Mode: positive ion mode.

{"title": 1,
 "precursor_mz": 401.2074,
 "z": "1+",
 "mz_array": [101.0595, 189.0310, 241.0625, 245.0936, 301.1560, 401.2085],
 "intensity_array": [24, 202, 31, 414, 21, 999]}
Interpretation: Tentative formulas, best first: C22H29N2O5+ (score 0.49, explains 100%); C20H34O6P+ (score 0.20, explains 100%). Retention 4.4 min.

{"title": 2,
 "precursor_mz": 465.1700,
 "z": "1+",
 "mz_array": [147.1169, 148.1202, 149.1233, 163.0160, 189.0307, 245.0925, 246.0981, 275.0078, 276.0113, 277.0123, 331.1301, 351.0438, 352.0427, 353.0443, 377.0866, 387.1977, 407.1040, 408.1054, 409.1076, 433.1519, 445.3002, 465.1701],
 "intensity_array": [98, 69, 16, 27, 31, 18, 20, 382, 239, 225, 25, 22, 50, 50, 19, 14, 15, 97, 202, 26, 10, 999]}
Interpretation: Tentative formulas, best first: C22H29N2O7S+ (score 0.10, explains 75%). Losses from the precursor: C4H8 to 409.1076. Small ions: 147.1169 C11H15+. Retention 4.5 min.

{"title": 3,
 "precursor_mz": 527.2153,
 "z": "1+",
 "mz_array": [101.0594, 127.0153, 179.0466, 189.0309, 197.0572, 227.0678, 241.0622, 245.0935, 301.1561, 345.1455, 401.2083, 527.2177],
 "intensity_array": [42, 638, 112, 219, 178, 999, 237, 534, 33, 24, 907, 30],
 "annotation": ["C5H9O2+", "C2H8O4P+", "C6H12O4P+", "C7H10O4P+", "C6H14O5P+", "C7H16O6P+", "C11H14O4P+", "C11H18O4P+", "", "", "C20H34O6P+", "C22H41O10P2+ (precursor)"]}
Interpretation: Ion C22H41O10P2+, likely [M+H]+ of C22H40O10P2; structure open. (p = 0.81). Retention 4.5 min.
Ranked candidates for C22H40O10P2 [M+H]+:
  0.14 COP(=O)(OC)OCC(CO)(CO)COP(=O)(OC)Oc1ccc(C(C)(C)C)cc1C(C)(C)C (in silico)
  0.86 none of these

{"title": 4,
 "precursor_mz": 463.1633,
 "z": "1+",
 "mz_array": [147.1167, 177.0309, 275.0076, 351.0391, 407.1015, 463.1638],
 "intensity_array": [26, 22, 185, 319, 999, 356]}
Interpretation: Tentative formulas, best first: C22H28N2O7P+ (score 0.08, explains 100%). Losses from the precursor: C4H8 to 407.1015. Retention 4.5 min.

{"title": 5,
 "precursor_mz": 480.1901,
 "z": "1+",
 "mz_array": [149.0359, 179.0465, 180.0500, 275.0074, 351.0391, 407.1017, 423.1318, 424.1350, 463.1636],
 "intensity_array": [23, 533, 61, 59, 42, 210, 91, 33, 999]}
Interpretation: Tentative formulas, best first: C27H27N3NaO4+ (score 0.21, explains 95%); C23H31ClN3O6+ (score 0.09, explains 95%). Losses from the precursor: NH3 to 463.1636. Retention 4.5 min.

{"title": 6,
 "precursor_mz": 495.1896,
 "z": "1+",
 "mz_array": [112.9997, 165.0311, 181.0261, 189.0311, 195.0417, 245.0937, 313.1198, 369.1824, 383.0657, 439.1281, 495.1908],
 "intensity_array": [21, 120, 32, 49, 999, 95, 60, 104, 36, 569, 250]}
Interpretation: Tentative formulas, best first: C21H37O9P2+ (score 0.16, explains 100%). Losses from the precursor: C4H8 to 439.1281. Retention 4.7 min.

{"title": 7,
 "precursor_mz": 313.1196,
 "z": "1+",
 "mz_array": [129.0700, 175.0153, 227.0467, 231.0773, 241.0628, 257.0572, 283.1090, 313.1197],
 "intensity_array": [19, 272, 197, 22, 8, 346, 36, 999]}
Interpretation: Tentative formulas, best first: C15H22O5P+ (score 0.57, explains 93%); C17H17N2O4+ (score 0.15, explains 93%); C20H18NaO2+ (score 0.11, explains 97%). The first would be C15H21O5P as [M+H]+. Assuming C15H22O5P+: main product ions: 283.1090 C14H20O4P+, 257.0572 C11H14O5P+, 231.0773 C10H16O4P+, 227.0467 C10H12O4P+, 175.0153 C6H8O4P+, 129.0700 C10H9+. Losses from the precursor: CH2O to 283.1090, C4H8 to 257.0572. Retention 4.9 min.

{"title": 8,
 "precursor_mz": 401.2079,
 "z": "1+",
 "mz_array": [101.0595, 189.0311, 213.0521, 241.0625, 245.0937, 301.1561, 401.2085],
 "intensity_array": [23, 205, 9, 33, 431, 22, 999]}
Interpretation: Tentative formulas, best first: C22H29N2O5+ (score 0.49, explains 100%); C20H34O6P+ (score 0.28, explains 100%). Retention 4.9 min.

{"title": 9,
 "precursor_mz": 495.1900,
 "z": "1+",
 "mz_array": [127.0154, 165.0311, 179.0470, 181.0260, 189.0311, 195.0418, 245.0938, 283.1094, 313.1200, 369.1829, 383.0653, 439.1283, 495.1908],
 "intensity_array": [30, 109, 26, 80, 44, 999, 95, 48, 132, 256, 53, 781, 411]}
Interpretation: Tentative formulas, best first: C21H37O9P2+ (score 0.20, explains 98%). Losses from the precursor: C4H8 to 439.1283. Retention 5.0 min.

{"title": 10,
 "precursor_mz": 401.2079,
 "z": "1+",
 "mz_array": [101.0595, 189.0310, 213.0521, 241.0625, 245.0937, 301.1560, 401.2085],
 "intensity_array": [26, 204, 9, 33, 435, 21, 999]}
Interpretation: Tentative formulas, best first: C22H29N2O5+ (score 0.55, explains 100%); C20H34O6P+ (score 0.28, explains 100%). The first would be C22H28N2O5 as [M+H]+. Assuming C22H29N2O5+: fragment formulas: 301.1560 C17H21N2O3+, 245.0937 C13H13N2O3+, 241.0625 C13H9N2O3+, 189.0310 C9H5N2O3+, 101.0595 C5H9O2+. Retention 5.1 min.

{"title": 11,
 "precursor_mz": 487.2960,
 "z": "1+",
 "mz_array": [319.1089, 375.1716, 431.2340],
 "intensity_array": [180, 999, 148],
 "annotation": ["C17H20O4P+", "C21H28O4P+", "C25H36O4P+ loss of C4H8"]}
Interpretation: Tentatively CC(C)(C)c1cc2c(c(C(C)(C)C)c1)OP(=O)(O)Oc1c(cc(C(C)(C)C)cc1C(C)(C)C)C2 (C29H43O4P, [M+H]+). (p = 0.54). Retention 5.2 min.
Ranked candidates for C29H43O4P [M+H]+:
  0.54 CC(C)(C)c1cc2c(c(C(C)(C)C)c1)OP(=O)(O)Oc1c(cc(C(C)(C)C)cc1C(C)(C)C)C2
  0.04 CC(C)(C)c1ccc2c(C(C)(C)C)c1Cc1c(C(C)(C)C)ccc(c1C(C)(C)C)OP(=O)(O)O2
  0.04 COP1(=O)Oc2c(cc(C(C)(C)C)cc2C(C)(C)C)-c2cc(C(C)(C)C)cc(C(C)(C)C)c2O1
  0.04 CC(C)(C)c1cc2c(c(C(C)(C)C)c1)Cc1c(cc(C(C)(C)C)cc1C(C)(C)C)OP(=O)(O)O2
  0.34 none of these

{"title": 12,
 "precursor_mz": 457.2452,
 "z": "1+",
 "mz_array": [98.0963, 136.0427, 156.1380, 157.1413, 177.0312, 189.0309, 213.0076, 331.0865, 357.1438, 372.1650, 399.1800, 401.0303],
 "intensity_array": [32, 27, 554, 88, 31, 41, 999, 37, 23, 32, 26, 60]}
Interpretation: Tentative formulas, best first: C24H33N4O5+ (score 0.10, explains 64%). Retention 5.3 min.

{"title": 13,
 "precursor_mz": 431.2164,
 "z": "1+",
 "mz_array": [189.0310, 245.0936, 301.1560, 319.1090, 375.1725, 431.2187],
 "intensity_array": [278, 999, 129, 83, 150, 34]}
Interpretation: Tentative formulas, best first: C23H31N2O6+ (score 0.14, explains 86%). Retention 5.3 min.

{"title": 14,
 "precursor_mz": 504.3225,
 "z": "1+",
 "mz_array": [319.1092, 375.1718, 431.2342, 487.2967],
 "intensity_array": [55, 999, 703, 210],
 "annotation": ["C17H20O4P+", "C21H28O4P+", "C25H36O4P+ loss of C4H11N", "C29H44O4P+ loss of NH3"]}
Interpretation: Tentatively CC(C)(C)c1cc2c(c(C(C)(C)C)c1)OP(=O)(O)Oc1c(cc(C(C)(C)C)cc1C(C)(C)C)C2 (C29H43O4P, [M+NH4]+). (p = 0.62). Retention 5.4 min.
Ranked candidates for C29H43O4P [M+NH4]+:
  0.62 CC(C)(C)c1cc2c(c(C(C)(C)C)c1)OP(=O)(O)Oc1c(cc(C(C)(C)C)cc1C(C)(C)C)C2
  0.38 none of these

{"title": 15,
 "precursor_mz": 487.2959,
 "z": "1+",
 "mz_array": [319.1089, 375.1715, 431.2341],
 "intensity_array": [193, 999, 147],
 "annotation": ["C17H20O4P+", "C21H28O4P+", "C25H36O4P+ loss of C4H8"]}
Interpretation: Tentatively CC(C)(C)c1cc2c(c(C(C)(C)C)c1)OP(=O)(O)Oc1c(cc(C(C)(C)C)cc1C(C)(C)C)C2 (C29H43O4P, [M+H]+). Class: Organic phosphoric acids and derivatives. (p = 0.54). Retention 5.4 min.
Ranked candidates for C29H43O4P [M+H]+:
  0.54 CC(C)(C)c1cc2c(c(C(C)(C)C)c1)OP(=O)(O)Oc1c(cc(C(C)(C)C)cc1C(C)(C)C)C2
  0.04 CC(C)(C)c1ccc2c(C(C)(C)C)c1Cc1c(C(C)(C)C)ccc(c1C(C)(C)C)OP(=O)(O)O2
  0.04 COP1(=O)Oc2c(cc(C(C)(C)C)cc2C(C)(C)C)-c2cc(C(C)(C)C)cc(C(C)(C)C)c2O1
  0.04 CC(C)(C)c1cc2c(c(C(C)(C)C)c1)Cc1c(cc(C(C)(C)C)cc1C(C)(C)C)OP(=O)(O)O2
  0.34 none of these

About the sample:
Organism or sample type: Homo sapiens
Acquired on: LTQ Velos ETD
This injection: method: LC-MS/MS lipidomics, positive mode; clinical group: reference population, no known metabolic disease; material: cerebrospinal fluid
Dataset: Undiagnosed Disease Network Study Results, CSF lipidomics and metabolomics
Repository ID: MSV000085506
